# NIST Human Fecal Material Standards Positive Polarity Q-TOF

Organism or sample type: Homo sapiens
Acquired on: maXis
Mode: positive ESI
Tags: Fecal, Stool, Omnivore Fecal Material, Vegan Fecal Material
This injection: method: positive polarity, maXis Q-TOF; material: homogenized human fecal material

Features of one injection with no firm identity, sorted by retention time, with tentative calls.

Spectrum(spectrum="F1", rt_sec=44, prec_mz=360.2141, productMz=np.array([70.065,72.081,84.044,84.081,86.097,101.108,110.070,120.081,129.102,130.053,130.086,132.102,136.077,148.061,166.087,175.119,183.114,183.151,185.166,197.131,201.124,203.072,205.099,215.143,261.146,267.182,295.175,313.189]), RelativeIntensity=np.array([12,16,23,73,100,9,27,18,88,11,12,14,14,24,11,20,14,12,25,19,11,10,10,9,11,15,15,42]), ion=["C4H8N+","C4H10N+","C4H6NO+","C5H10N+","C5H12N+","C5H13N2+","","C8H10N+","C6H13N2O+","C8H6N2+•","C6H12NO2+","C6H14NO2+","C8H10NO+","C5H10NO4+","C9H12NO2+","","C9H15N2O2+","","C10H21N2O+","","C9H17N2O3+","","","C15H19O+","C11H21N2O5+","C12H27O6+","",""])
Interpretation: Best ion formula, uncertain: C16H30N3O6+. (p = 0.84).
Chance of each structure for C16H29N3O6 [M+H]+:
  0.13 Val-Ile-Glu, CCC(C)C(NC(=O)C(N)C(C)C)C(=O)NC(CCC(=O)O)C(=O)O
  0.09 Leu-Glu-Val, CC(C)CC(N)C(=O)NC(CCC(=O)O)C(=O)NC(C(=O)O)C(C)C
  0.07 Ile-Val-Glu, CCC(C)C(N)C(=O)NC(C(=O)NC(CCC(=O)O)C(=O)O)C(C)C
  0.71 other

Spectrum(spectrum="F2", rt_sec=90, prec_mz=205.0976, productMz=np.array([89.038,91.054,92.048,115.053,116.049,117.057,118.065,130.064,132.082,134.061,142.065,143.073,144.045,144.080,145.084,146.060,148.039,159.093,162.056,170.059,188.070]), RelativeIntensity=np.array([3,4,4,3,19,3,20,3,6,20,3,10,29,7,2,15,11,3,100,4,3]), ion=["","","","","C8H6N+","","C8H8N+","","","C8H8NO+","","","C9H6NO+","","","C9H8NO+","C8H6NO2+","","C9H8NO2+","",""])
Interpretation: [M+H]+ of C11H12N2O2; best candidate, uncertain: Tryptophan, NC(Cc1c[nH]c2ccccc12)C(=O)O. (p = 0.65).
Chance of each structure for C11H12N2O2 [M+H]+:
  0.65 Tryptophan, NC(Cc1c[nH]c2ccccc12)C(=O)O
  0.35 other

Spectrum(spectrum="F3", rt_sec=144, prec_mz=382.1958, productMz=np.array([70.064,84.044,84.080,86.096,110.071,116.071,120.081,129.103,130.062,130.087,136.076,137.078,147.113,155.119,156.077,159.076,165.056,173.096,173.130,174.132,178.134,182.081,201.123,209.130,223.154,235.144,339.193,342.203]), RelativeIntensity=np.array([9,9,27,35,43,6,29,29,6,7,72,8,7,5,15,6,10,6,100,7,7,10,13,6,15,10,6,7]), ion=["C4H8N+","C4H6NO+","C5H10N+","C5H12N+","C5H8N3+","C5H10NO2+","C8H10N+","C6H13N2O+","","C6H12NO2+","C8H10NO+","","C6H15N2O2+","C8H15N2O+","C6H10N3O2+","","C9H9O3+","C12H13O+","C8H17N2O2+","","C10H16N3+","C9H12NO3+","C9H17N2O3+","C11H17N2O2+","C10H23O5+","C13H19N2O2+","C17H27N2O5+",""])
Interpretation: [M+H]+ of C18H27N3O6; a weak lead is Leu-Tyr-Ser, CC(C)CC(N)C(=O)NC(Cc1ccc(O)cc1)C(=O)NC(CO)C(=O)O or something close to it. (p = 0.52)

Spectrum(spectrum="F4", rt_sec=156, prec_mz=416.2312, productMz=np.array([70.064,72.081,84.043,84.080,86.096,101.071,102.054,110.071,116.070,120.081,129.103,130.068,136.076,143.117,147.112,157.133,159.091,173.129,178.133,183.110,187.107,187.145,197.131,201.124,215.139,223.157,251.151,286.142]), RelativeIntensity=np.array([8,8,11,17,54,9,13,100,11,22,36,9,27,13,9,10,20,12,25,8,9,19,9,17,12,31,12,9]), ion=["C4H8N+","C4H10N+","","","C5H12N+","C4H9N2O+","","C5H8N3+","C5H10NO2+","C8H10N+","C6H13N2O+","","C8H10NO+","C7H15N2O+","","C8H17N2O+","C10H11N2+","C8H17N2O2+","","","C8H15N2O3+","C9H19N2O2+","","C9H17N2O3+","C10H19N2O3+","C11H19N4O+","C12H19N4O2+",""])
Interpretation: [M+H]+ of C21H29N5O4; a weak lead is CC(C)CC(NC(=O)C(N)Cc1cnc[nH]1)C(=O)NC(Cc1ccccc1)C(=O)O or something close to it. Class: Polypeptides. (p = 0.52).
Chance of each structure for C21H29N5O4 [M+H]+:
  0.04 CC(C)CC(N)C(=O)NC(Cc1cnc[nH]1)C(=O)NC(Cc1ccccc1)C(=O)O
  0.04 CC(C)CC(NC(=O)C(N)Cc1cnc[nH]1)C(=O)NC(Cc1ccccc1)C(=O)O
  0.03 CCC(C)C(NC(=O)C(N)Cc1cnc[nH]1)C(=O)NC(Cc1ccccc1)C(=O)O
  0.89 other

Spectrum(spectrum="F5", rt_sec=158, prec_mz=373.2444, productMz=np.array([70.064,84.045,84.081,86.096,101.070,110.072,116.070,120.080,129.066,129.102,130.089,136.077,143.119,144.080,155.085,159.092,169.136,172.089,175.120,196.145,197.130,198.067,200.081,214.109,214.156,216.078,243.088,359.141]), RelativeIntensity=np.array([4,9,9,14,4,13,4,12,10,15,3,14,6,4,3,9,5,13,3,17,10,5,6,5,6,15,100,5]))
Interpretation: Low-mass fragments fit 159.092 C10H11N2+, 143.119 C7H15N2O+, 136.077 C8H10NO+, 120.080 C8H10N+, 86.096 C5H12N+, 84.081 C5H10N+, 84.045 C4H6NO+.

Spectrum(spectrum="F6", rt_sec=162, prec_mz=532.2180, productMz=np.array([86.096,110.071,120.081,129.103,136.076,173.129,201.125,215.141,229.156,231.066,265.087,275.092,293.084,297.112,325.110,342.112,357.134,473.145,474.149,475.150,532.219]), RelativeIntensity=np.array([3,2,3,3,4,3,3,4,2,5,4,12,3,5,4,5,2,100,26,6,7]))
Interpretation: Tentative formulas, best first: C25H35NNaO10+ (87% of fragment height). Neutral losses: C3H9N to 473.145.

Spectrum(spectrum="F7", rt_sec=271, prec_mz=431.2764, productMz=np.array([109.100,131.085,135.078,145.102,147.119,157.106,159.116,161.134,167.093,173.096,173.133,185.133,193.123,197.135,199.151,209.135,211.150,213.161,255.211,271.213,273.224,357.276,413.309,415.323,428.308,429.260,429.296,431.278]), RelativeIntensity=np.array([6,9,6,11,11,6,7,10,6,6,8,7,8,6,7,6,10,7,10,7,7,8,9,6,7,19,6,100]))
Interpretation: Neutral losses: C2H2O3 to 357.276. Low-mass fragments fit 173.133 C13H17+, 159.116 C12H15+, 145.102 C11H13+, 131.085 C10H11+.

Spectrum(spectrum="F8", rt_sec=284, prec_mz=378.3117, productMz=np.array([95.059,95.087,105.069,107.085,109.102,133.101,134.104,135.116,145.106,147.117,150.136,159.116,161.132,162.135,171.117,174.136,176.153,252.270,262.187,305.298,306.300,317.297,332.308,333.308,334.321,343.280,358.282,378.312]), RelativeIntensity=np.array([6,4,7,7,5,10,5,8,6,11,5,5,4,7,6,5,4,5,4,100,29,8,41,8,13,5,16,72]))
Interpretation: C22H40N3O2+; most likely C22H39N3O2 as [M+H]+. No structure assigned.

Spectrum(spectrum="F9", rt_sec=320, prec_mz=439.2782, productMz=np.array([98.983,105.069,107.085,121.102,128.033,133.102,135.117,145.101,147.118,149.096,155.012,161.133,189.161,215.179,227.181,255.212,268.265,299.258,352.247,353.251,377.284,383.333,384.335,421.265,436.279,437.200,437.272,439.278]), RelativeIntensity=np.array([6,5,6,8,8,4,6,5,5,4,16,6,4,6,6,7,6,13,43,7,4,9,4,9,7,8,7,100]), ion=["","","C8H11+","C9H13+","","C10H13+","C10H15+","C11H13+","","C10H13O+","","C12H17+","","C16H23+","","C19H27+","C17H34NO+","C18H35O3+","","","","","","C21H38N2NaO5+","","","","precursor"])
Interpretation: C21H40N2NaO6+; most likely C21H40N2O6 as [M+Na]+. No structure assigned. (p = 0.73)

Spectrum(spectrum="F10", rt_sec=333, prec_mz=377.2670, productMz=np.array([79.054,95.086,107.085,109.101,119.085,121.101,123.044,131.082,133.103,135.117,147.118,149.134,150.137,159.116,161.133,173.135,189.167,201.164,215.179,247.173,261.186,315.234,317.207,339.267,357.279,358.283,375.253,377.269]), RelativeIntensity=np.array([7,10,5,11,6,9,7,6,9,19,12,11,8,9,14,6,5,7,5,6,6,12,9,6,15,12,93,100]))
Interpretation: Best ion formula, uncertain: C21H38NaO4+. A better scan would help confirm this.

Spectrum(spectrum="F11", rt_sec=388, prec_mz=283.2645, productMz=np.array([67.053,69.069,79.054,81.070,83.048,83.085,85.101,93.070,95.085,97.065,97.100,98.104,107.085,109.101,111.080,111.116,121.101,122.105,123.117,125.097,135.117,136.121,139.113,149.133,153.129,163.150,177.163,247.244]), RelativeIntensity=np.array([10,55,26,49,14,69,9,65,100,50,70,10,71,49,29,25,81,13,14,28,77,12,43,55,29,30,14,15]), ion=["","C5H9+","C6H7+","C6H9+","","C6H11+","C6H13+","C7H9+","C7H11+","C6H9O+","","","C8H11+","C8H13+","C7H11O+","C8H15+","C9H13+","","C9H15+","C8H13O+","C10H15+","","","C11H17+","","","",""])
Interpretation: C18H35O2+; most likely C18H34O2 as [M+H]+. No structure assigned. Class: Fatty Acyls. (p = 0.85)

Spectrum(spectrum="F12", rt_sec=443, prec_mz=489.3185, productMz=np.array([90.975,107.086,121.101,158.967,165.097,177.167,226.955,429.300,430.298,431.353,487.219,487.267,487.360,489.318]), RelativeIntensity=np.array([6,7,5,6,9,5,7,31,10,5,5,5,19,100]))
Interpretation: Best ion formula, uncertain: C27H46NaO6+. A better scan would help confirm this.
